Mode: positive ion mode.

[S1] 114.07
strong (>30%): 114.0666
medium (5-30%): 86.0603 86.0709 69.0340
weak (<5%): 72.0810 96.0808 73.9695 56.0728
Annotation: Unassigned. RT 422 s.

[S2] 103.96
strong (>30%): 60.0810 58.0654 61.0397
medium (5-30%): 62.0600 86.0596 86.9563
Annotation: No annotation. RT 418 s.

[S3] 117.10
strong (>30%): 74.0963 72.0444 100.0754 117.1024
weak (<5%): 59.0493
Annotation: Low-mass fragments fit 100.0754 C5H10NO+. RT 420 s.

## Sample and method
Source: Homo sapiens
Acquired on: Q Exactive
Clinical group: resistant hypertension patients
Extract: chloroform/methanol/water (1:3:1)
Smoking: NonSmoker
Material: urine
Method: pHILIC, Q Exactive, positive mode MS/MS
Title: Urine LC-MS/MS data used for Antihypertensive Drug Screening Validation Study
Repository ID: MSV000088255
